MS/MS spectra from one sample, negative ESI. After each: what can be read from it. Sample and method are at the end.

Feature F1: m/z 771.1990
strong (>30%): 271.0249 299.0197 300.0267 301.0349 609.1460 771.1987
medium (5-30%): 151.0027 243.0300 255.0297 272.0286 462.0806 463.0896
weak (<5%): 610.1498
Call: [M-H]- of C33H40O21; a weak lead is Quercetin 3-galactoside-7-neohesperidoside, CC1OC(OC2C(Oc3cc(O)c4c(=O)c(OC5OC(CO)C(O)C(O)C5O)c(-c5ccc(O)c(O)c5)oc4c3)OC(CO)C(O)C2O)C(O)C(O)C1O or something close to it. Confidence 0.53. Energy setting: 27.5.
Peak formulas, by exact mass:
- 243.0300 C13H7O5-
- 300.0267 C15H8O7-•
- 301.0349 C15H9O7-
- 462.0806 C21H18O12-•
- 463.0896 C21H19O12-
- 609.1460 C27H29O16-
- 771.1987 precursor
Ranked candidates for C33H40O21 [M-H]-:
- CC1OC(Oc2c(-c3ccc(O)c(O)c3)oc3cc(OC4OC(CO)C(O)C(O)C4O)cc(O)c3c2=O)C(OC2OC(CO)C(O)C(O)C2O)C(O)C1O 20%
- CC1OC(OC2C(Oc3c(-c4ccc(O)c(O)c4)oc4cc(OC5OC(CO)C(O)C(O)C5O)cc(O)c4c3=O)OC(CO)C(O)C2O)C(O)C(O)C1O 15%
- Quercetin 3-galactoside-7-neohesperidoside, CC1OC(OC2C(Oc3cc(O)c4c(=O)c(OC5OC(CO)C(O)C(O)C5O)c(-c5ccc(O)c(O)c5)oc4c3)OC(CO)C(O)C2O)C(O)C(O)C1O 13%
- quercetin 3-rutinoside-7-galactoside, CC1OC(OCC2OC(Oc3c(-c4ccc(O)c(O)c4)oc4cc(OC5OC(CO)C(O)C(O)C5O)cc(O)c4c3=O)C(O)C(O)C2O)C(O)C(O)C1O 12%
- not listed 40%

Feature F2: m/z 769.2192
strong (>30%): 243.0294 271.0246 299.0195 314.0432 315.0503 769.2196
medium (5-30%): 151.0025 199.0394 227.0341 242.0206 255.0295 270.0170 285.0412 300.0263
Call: [M-H]- of C34H42O20; a weak lead is COc1cc(-c2oc3cc(O)cc(O)c3c(=O)c2OC2OC(COC3OC(C)C(O)C(O)C3O)C(OC3OC(C)C(O)C(O)C3O)C(O)C2O)ccc1O or something close to it. Confidence 0.52. Energy setting: 27.5.
Peak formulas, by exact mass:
- 199.0394 C12H7O3-
- 243.0294 C13H7O5-
- 285.0412 C15H9O6-
- 314.0432 C16H10O7-•
- 315.0503 C16H11O7-
- 769.2196 precursor
Ranked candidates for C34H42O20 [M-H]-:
- Typhaneoside, COc1cc(-c2oc3cc(O)cc(O)c3c(=O)c2OC2OC(COC3OC(C)C(O)C(O)C3O)C(O)C(O)C2OC2OC(C)C(O)C(O)C2O)ccc1O 30%
- COc1cc(-c2oc3cc(O)cc(O)c3c(=O)c2OC2OC(COC3OC(C)C(O)C(O)C3OC3OC(C)C(O)C(O)C3O)C(O)C(O)C2O)ccc1O 8%
- COc1cc(-c2c(OC3OC(COC4OC(C)C(O)C(O)C4O)C(O)C(O)C3OC3OC(C)C(O)C(O)C3O)oc3c(O)cc(O)cc3c2=O)ccc1O 8%
- COc1cc(-c2oc3cc(O)cc(O)c3c(=O)c2OC2OC(COC3OC(C)C(O)C(O)C3O)C(OC3OC(C)C(O)C(O)C3O)C(O)C2O)ccc1O 6%
- COc1cc(-c2oc3cc(O)cc(O)c3c(=O)c2OC2(C3OC(C)C(O)C(O)C3O)OC(COC3OC(C)C(O)C(O)C3O)C(O)C(O)C2O)ccc1O 6%
- not listed 42%

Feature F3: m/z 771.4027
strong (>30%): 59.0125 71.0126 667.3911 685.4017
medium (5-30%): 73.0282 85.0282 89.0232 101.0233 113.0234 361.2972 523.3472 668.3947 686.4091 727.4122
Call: Losses from the precursor: CO2 to 727.4122, C3H2O3 to 685.4017. Energy setting: 27.5.

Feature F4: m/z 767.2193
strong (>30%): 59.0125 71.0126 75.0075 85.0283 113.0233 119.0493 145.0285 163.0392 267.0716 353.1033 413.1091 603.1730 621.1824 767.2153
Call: C38H39O17-; most likely C38H40O17 as [M-H]-. No structure assigned. Energy setting: 27.5.

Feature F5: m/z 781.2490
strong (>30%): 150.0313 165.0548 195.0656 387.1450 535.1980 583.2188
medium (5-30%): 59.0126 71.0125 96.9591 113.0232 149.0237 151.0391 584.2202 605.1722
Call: Low-mass fragments fit 150.0313 C6H4N3O2-. Energy setting: 27.5.

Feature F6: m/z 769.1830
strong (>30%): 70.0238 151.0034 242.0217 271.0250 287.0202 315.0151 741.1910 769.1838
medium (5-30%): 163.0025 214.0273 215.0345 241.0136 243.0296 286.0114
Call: Ion formula probably C33H37O21-. Confidence 0.90. Energy setting: 27.5.
Peak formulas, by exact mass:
- 215.0345 C12H7O4-
- 243.0296 C13H7O5-
- 741.1910 C32H37O20- (CO lost)
- 769.1838 precursor

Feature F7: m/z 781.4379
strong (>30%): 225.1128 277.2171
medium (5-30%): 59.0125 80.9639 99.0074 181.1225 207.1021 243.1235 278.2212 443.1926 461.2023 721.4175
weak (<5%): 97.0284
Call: Ion formula probably C41H65O14-. Confidence 0.58. Energy setting: 27.5.
Peak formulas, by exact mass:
- 181.1225 C11H17O2-
- 207.1021 C12H15O3-
- 225.1128 C12H17O4-
- 243.1235 C12H19O5-
- 277.2171 C18H29O2-
- 443.1926 C21H31O10-
- 461.2023 C21H33O11-
- 721.4175 C39H61O12- (C2H4O2 lost)

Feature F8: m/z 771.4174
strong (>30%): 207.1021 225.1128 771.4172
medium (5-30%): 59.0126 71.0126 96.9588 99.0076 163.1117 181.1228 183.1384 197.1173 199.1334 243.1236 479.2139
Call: A weak lead: MGDG 30:5;O5, C39H64O15, [M-H]-. Confidence 0.56. Energy setting: 27.5.
Peak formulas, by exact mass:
- 181.1228 C11H17O2-
- 183.1384 C11H19O2-
- 199.1334 C11H19O3-
- 207.1021 C12H15O3-
- 225.1128 C12H17O4-
- 243.1236 C12H19O5-
- 479.2139 C21H35O12-
- 771.4172 precursor

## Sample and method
Organism listed for the study: Sesbania cannabina
Acquired on: Q Exactive
Title: Reference metabolome of Sesbania cannabina, several tissues, redundant spectra removed
